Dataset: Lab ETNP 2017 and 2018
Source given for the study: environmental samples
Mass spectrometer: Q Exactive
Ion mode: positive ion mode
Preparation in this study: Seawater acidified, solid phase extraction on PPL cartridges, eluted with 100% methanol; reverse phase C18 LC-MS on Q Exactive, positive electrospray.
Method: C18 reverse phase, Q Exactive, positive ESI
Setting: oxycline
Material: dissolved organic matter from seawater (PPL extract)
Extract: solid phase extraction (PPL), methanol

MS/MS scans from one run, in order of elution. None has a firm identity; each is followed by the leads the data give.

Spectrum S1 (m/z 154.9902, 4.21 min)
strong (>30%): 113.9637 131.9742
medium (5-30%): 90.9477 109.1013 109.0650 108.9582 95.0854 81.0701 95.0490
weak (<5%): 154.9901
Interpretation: Likely iron adduct ion: FeC4H7N2O+. Confidence 0.92.

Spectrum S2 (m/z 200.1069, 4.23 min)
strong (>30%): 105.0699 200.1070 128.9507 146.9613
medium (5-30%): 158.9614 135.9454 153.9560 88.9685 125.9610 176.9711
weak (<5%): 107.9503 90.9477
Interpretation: Tentative composition C13H14NO+.

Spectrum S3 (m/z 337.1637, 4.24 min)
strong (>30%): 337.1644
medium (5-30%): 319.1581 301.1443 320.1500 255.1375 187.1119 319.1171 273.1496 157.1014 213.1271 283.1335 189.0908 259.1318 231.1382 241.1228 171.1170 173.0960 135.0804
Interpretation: Likely formula C18H24O6 ([M+H]+, ion C18H25O6+). Confidence 0.90.
Peak assignments: m/z 135.0804 C9H11O+; m/z 157.1014 C12H13+; m/z 171.1170 C13H15+; m/z 173.0960 C12H13O+; m/z 187.1119 C13H15O+; m/z 189.0908 C12H13O2+; m/z 213.1271 C15H17O+; m/z 231.1382 C15H19O2+; m/z 241.1228 C16H17O2+ (loss of C2H8O4); m/z 255.1375 C17H19O2+ (loss of CH6O4); m/z 273.1496 C17H21O3+ (loss of CH2O2 + H2O); m/z 283.1335 C18H19O3+ (loss of 3 H2O); m/z 301.1443 C18H21O4+ (loss of 2 H2O); m/z 337.1644 C18H25O6+ precursor

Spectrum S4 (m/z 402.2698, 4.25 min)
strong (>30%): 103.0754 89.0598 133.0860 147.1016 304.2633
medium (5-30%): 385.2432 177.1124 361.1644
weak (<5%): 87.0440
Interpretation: Likely COCCOCCOCCOCCOCCOCCOCCOCCO (C17H36O9, [M+NH4]+). Confidence 0.75.
Peak assignments: m/z 87.0440 C4H7O2+; m/z 89.0598 C4H9O2+; m/z 103.0754 C5H11O2+ (piece *CCOCCOC); m/z 133.0860 C6H13O3+; m/z 147.1016 C7H15O3+ (piece *CCOCCOCCOC); m/z 177.1124 C8H17O4+; m/z 385.2432 C17H37O9+ (loss of NH3)
Candidates for C17H36O9 [M+NH4]+, with the chance of each: 75% COCCOCCOCCOCCOCCOCCOCCOCCO; 25% not listed

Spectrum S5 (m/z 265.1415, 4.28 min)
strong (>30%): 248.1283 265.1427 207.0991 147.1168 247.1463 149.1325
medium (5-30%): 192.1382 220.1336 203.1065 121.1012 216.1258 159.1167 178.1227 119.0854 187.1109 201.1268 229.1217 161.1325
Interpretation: Fragments with one fitting formula: 161.1325 C12H17+, 159.1167 C12H15+, 149.1325 C11H17+, 147.1168 C11H15+, 121.1012 C9H13+, 119.0854 C9H11+.

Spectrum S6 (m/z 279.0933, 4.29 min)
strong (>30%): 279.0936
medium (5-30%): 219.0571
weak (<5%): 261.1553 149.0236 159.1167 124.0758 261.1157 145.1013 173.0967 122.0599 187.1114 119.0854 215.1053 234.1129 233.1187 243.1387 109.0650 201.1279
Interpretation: Tentative composition C18H16OP+. This scan alone may not settle the call.

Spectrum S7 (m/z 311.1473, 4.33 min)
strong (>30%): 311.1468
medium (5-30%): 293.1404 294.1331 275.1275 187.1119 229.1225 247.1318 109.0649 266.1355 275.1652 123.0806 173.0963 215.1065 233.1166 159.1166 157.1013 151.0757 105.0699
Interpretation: Neutral losses: 2 H2O to 275.1275, CH2O2 + H2O to 247.1318. Fragments with one fitting formula: 159.1166 C12H15+, 157.1013 C12H13+, 151.0757 C9H11O2+, 123.0806 C8H11O+, 109.0649 C7H9O+, 105.0699 C8H9+.

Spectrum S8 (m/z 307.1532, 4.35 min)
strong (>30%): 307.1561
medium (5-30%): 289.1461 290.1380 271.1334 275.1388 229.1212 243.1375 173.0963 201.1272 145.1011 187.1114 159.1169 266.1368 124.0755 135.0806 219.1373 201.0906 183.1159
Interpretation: Neutral losses: 2 H2O to 271.1334, CH2O2 + H2O to 243.1375, C6H10O5 to 145.1011. Fragments with one fitting formula: 159.1169 C12H15+, 145.1011 C11H13+, 135.0806 C9H11O+, 124.0755 C7H10NO+.

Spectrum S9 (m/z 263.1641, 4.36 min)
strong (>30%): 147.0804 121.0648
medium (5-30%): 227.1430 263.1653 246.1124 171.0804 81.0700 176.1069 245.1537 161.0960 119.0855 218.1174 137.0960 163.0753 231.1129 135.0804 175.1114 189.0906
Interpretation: Likely formula C16H22O3 ([M+H]+, ion C16H23O3+). Confidence 0.82.
Peak assignments: m/z 81.0700 C6H9+; m/z 119.0855 C9H11+; m/z 121.0648 C8H9O+; m/z 135.0804 C9H11O+; m/z 137.0960 C9H13O+; m/z 147.0804 C10H11O+; m/z 161.0960 C11H13O+; m/z 163.0753 C10H11O2+; m/z 175.1114 C12H15O+ (loss of C4H8O2); m/z 189.0906 C12H13O2+ (loss of C4H10O); m/z 227.1430 C16H19O+ (loss of 2 H2O); m/z 245.1537 C16H21O2+ (loss of H2O); m/z 263.1653 C16H23O3+ precursor

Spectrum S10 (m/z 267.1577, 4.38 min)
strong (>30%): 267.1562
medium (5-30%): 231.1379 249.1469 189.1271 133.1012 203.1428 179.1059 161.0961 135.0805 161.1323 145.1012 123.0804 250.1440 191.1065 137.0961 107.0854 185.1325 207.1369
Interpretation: Neutral losses: H2O to 249.1469, 2 H2O to 231.1379, C2H4O2 to 207.1369, CH2O2 + H2O to 203.1428. Fragments with one fitting formula: 161.1323 C12H17+, 145.1012 C11H13+, 137.0961 C9H13O+, 135.0805 C9H11O+, 133.1012 C10H13+, 123.0804 C8H11O+, 107.0854 C8H11+.

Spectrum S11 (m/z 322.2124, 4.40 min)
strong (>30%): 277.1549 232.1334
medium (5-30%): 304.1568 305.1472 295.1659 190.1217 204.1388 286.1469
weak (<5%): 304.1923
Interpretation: Neutral losses: C2H7N to 277.1549. Ranked ion formulas (unconfirmed): C17H28N3O3+ 0.26.

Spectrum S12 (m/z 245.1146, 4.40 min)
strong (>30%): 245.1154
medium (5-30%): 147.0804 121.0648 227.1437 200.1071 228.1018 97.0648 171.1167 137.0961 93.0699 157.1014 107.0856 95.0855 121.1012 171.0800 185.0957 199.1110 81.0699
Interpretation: Fragments with one fitting formula: 137.0961 C9H13O+, 121.1012 C9H13+, 121.0648 C8H9O+, 107.0856 C8H11+, 97.0648 C6H9O+, 95.0855 C7H11+, 93.0699 C7H9+, 81.0699 C6H9+.

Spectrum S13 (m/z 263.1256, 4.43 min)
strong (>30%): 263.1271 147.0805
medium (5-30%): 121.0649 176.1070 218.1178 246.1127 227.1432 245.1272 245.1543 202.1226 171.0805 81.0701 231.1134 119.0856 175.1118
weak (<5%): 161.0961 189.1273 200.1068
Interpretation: Fragments with one fitting formula: 121.0649 C8H9O+, 119.0856 C9H11+, 81.0701 C6H9+.

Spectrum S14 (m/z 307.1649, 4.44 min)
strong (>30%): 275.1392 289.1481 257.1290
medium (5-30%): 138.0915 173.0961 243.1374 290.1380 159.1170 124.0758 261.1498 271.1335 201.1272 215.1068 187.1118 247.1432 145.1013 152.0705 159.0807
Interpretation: Neutral losses: NH3 to 290.1380, CH4O to 275.1392, C2H4O2 to 247.1432. Fragments with one fitting formula: 159.1170 C12H15+, 152.0705 C8H10NO2+, 145.1013 C11H13+, 138.0915 C8H12NO+, 124.0758 C7H10NO+.

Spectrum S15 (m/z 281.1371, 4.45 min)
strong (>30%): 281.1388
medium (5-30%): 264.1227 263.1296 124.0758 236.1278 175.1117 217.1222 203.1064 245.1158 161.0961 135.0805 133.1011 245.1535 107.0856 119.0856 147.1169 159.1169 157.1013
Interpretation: Likely formula C15H20O5 ([M+H]+, ion C15H21O5+). Confidence 0.94.
Peak assignments: m/z 107.0856 C8H11+; m/z 119.0856 C9H11+; m/z 133.1011 C10H13+; m/z 135.0805 C9H11O+; m/z 147.1169 C11H15+; m/z 157.1013 C12H13+; m/z 159.1169 C12H15+; m/z 161.0961 C11H13O+; m/z 175.1117 C12H15O+; m/z 203.1064 C13H15O2+ (loss of C2H6O3); m/z 217.1222 C14H17O2+ (loss of CH2O2 + H2O); m/z 281.1388 C15H21O5+ precursor
